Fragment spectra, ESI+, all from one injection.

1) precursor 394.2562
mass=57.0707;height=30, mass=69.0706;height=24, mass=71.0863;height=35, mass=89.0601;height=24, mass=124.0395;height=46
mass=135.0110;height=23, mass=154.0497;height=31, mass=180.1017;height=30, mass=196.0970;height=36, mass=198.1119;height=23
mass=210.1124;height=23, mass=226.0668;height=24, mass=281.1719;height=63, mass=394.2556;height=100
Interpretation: Ion C20H37NNaO5+, likely [M+Na]+ of C20H37NO5; structure open. Likely class: Carboxylic acids and derivatives. This ion alone may not settle the call. Estimated probability 0.90. RT = 454 s.
Assigned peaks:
- 394.2556 precursor
- 210.1124 C11H16NO3+
- 198.1119 C10H16NO3+
- 196.0970 C10H14NO3+
- 180.1017 C10H14NO2+
- 154.0497 C7H8NO3+
- 124.0395 C6H6NO2+
- 71.0863 C5H11+
- 69.0706 C5H9+
- 57.0707 C4H9+

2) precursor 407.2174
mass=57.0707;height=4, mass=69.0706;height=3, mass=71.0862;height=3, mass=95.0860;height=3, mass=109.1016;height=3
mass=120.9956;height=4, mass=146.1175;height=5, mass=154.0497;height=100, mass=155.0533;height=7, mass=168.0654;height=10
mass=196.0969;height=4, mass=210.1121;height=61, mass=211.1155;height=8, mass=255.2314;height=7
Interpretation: By mass alone: 168.0654 C8H10NO3+, 154.0497 C7H8NO3+, 146.1175 C7H16NO2+. Formula: undetermined. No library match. RT = 454 s

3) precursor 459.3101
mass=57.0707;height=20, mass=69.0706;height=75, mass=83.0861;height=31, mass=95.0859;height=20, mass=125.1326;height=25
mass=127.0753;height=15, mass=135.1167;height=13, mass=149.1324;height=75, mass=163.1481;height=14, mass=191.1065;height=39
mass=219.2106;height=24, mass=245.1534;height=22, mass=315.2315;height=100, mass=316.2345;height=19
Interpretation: Composition C28H43O5+; not identified further. Likely class: Prenol lipids. Estimated probability 0.98. RT = 462 s.
Assigned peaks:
- 245.1534 C16H21O2+
- 219.2106 C16H27+
- 191.1065 C12H15O2+
- 163.1481 C12H19+
- 149.1324 C11H17+
- 135.1167 C10H15+
- 127.0753 C7H11O2+
- 125.1326 C9H17+
- 95.0859 C7H11+
- 83.0861 C6H11+
- 69.0706 C5H9+
- 57.0707 C4H9+

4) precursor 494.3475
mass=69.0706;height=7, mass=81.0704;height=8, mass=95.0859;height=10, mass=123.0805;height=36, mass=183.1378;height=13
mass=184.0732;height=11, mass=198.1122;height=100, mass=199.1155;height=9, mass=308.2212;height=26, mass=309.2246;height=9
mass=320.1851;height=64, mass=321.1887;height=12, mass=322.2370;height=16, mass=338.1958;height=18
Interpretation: By mass alone: 123.0805 C8H11O+, 95.0859 C7H11+, 81.0704 C6H9+. Formula: undetermined. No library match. RT = 458 s

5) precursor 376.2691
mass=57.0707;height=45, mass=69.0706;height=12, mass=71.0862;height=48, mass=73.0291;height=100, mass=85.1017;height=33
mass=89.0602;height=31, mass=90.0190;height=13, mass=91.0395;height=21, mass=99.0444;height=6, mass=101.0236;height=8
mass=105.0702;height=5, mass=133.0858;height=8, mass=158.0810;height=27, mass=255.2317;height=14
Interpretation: Tentative composition C19H38NO6+. Estimated probability 0.88. RT = 458 s.
Assigned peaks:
- 255.2317 C16H31O2+
- 158.0810 C7H12NO3+
- 133.0858 C6H13O3+
- 105.0702 C8H9+
- 101.0236 C4H5O3+
- 99.0444 C5H7O2+
- 91.0395 C3H7O3+
- 89.0602 C4H9O2+
- 85.1017 C6H13+
- 73.0291 C3H5O2+
- 71.0862 C5H11+
- 69.0706 C5H9+
- 57.0707 C4H9+

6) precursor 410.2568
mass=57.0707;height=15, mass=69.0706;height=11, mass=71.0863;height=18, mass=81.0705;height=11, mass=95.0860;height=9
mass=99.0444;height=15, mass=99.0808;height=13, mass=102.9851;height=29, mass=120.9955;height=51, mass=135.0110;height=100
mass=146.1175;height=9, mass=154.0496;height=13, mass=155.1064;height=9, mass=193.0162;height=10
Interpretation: Formula candidates: C19H40NO6S+ 0.64. Assuming C19H40NO6S+: fragment formulas: 155.1064 C9H15O2+, 154.0496 C7H8NO3+, 146.1175 C7H16NO2+, 135.0110 C4H7O3S+, 120.9955 C3H5O3S+, 102.9851 C3H3O2S+, 99.0808 C6H11O+, 99.0444 C5H7O2+, 95.0860 C7H11+, 81.0705 C6H9+, 71.0863 C5H11+, 69.0706 C5H9+, 57.0707 C4H9+. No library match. RT = 452 s

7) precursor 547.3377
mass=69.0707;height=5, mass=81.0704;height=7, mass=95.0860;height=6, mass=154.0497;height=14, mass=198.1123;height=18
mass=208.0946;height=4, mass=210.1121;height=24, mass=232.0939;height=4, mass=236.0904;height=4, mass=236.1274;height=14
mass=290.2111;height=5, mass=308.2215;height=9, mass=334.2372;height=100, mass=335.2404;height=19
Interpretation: By mass alone: 154.0497 C7H8NO3+, 95.0860 C7H11+, 81.0704 C6H9+. Formula: undetermined. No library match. RT = 456 s

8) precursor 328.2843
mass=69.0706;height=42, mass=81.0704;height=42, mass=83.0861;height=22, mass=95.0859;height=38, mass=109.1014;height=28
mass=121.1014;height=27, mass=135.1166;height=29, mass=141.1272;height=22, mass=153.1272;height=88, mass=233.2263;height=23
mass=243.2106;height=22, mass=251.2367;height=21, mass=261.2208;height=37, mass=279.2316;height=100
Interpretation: A weak lead: FA 18:2;O methyl ester, C19H34O3, [M+NH4]+. Estimated probability 0.56. RT = 460 s.
Assigned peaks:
- 279.2316 C18H31O2+ (loss of CH7NO)
- 251.2367 C17H31O+ (loss of C2H7NO2)
- 243.2106 C18H27+ (loss of CH11NO3)
- 233.2263 C17H29+ (loss of C2H9NO3)
- 153.1272 C10H17O+
- 141.1272 C9H17O+
- 135.1166 C10H15+
- 121.1014 C9H13+
- 109.1014 C8H13+
- 95.0859 C7H11+
- 83.0861 C6H11+
- 81.0704 C6H9+
- 69.0706 C5H9+

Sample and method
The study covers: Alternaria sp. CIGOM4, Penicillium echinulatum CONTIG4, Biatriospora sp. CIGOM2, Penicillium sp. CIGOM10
MS platform: Q Exactive Plus
Study design: Fungal strains from deep-sea sediments of the Gulf of Mexico were grown on rice medium under different temperature and light conditions (OSMAC) to explore chemical diversity and antimicrobial potential. Extracts were profiled by LC-MS/MS and molecular networking.
Extract: methanol-chloroform 1:1, defatted with hexane
Material: fungal solid rice culture extract
Title: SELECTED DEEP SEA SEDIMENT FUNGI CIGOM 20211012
Tags: marine fungi, deep-sea sediments, metabolomics
